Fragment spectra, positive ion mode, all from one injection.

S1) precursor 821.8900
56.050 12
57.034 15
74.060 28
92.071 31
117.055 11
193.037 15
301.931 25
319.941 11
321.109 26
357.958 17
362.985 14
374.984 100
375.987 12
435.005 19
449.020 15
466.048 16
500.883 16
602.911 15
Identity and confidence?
Low-mass fragments fit 117.055 C5H9O3+, 92.071 C3H10NO2+, 74.060 C3H8NO+, 57.034 C3H5O+, 56.050 C3H6N+. Elutes at 0.3 min.

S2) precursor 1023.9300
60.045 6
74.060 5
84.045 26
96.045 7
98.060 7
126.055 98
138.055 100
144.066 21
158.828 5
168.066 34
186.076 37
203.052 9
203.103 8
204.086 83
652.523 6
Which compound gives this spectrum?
Low-mass fragments fit 144.066 C6H10NO3+, 84.045 C4H6NO+, 60.045 C2H6NO+. Elutes at 0.3 min.

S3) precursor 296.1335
69.034 27 C4H5O+
73.029 29 C3H5O2+
97.029 42 C5H5O2+ (C6H17NO6 lost)
106.999 100 C2H3O5+ (C9H19NO3 lost)
126.055 74
133.050 40 C5H9O4+ (C6H13NO4 lost)
138.055 49
140.143 27
144.066 43
148.043 36
149.012 27
164.985 49
180.015 67 C4H6NO7+ (C7H16O lost)
186.076 44 C8H12NO4+ (C3H10O4 lost)
191.023 38
204.087 51 C8H14NO5+ (C3H8O3 lost)
225.076 34 C11H13O5+ (H9NO3 lost)
243.087 92 C11H15O6+ (2 H2O + NH3 lost)
Which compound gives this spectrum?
Ion formula C11H22NO8+; adduct and structure open. A better scan would help confirm this. Elutes at 0.4 min.

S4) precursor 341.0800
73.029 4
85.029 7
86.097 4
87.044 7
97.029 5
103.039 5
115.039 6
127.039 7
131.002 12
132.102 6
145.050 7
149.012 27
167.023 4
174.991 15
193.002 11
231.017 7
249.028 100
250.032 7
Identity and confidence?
Low-mass fragments fit 115.039 C5H7O3+, 103.039 C4H7O3+, 87.044 C4H7O2+, 85.029 C4H5O2+. Elutes at 0.4 min.

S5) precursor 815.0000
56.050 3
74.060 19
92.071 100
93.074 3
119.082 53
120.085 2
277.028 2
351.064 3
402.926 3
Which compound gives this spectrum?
Low-mass fragments fit 92.071 C3H10NO2+, 74.060 C3H8NO+. Elutes at 0.4 min.

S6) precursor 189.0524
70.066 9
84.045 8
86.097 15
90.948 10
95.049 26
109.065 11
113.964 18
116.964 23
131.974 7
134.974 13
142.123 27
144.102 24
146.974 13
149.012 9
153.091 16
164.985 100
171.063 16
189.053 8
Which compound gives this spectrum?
Low-mass fragments fit 84.045 C4H6NO+, 70.066 C4H8N+. Elutes at 0.4 min.

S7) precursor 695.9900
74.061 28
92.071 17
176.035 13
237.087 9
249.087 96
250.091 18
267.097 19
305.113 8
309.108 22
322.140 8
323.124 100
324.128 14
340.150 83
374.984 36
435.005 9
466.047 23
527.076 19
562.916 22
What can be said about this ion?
Low-mass fragments fit 92.071 C3H10NO2+, 74.061 C3H8NO+. Elutes at 0.5 min.

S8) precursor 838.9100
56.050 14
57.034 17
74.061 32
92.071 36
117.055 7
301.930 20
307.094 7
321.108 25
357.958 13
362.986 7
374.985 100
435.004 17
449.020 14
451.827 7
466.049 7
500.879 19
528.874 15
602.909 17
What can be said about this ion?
Low-mass fragments fit 117.055 C5H9O3+, 92.071 C3H10NO2+, 74.061 C3H8NO+, 57.034 C3H5O+, 56.050 C3H6N+. Elutes at 0.5 min.

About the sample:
Organism: Homo sapiens
Acquired on: Q Exactive
Method: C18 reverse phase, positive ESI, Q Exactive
Material: feces
Time: day 4
Extract: ethanol-water (9:1)
Keywords: SEED, untargeted metabolomics, fecal
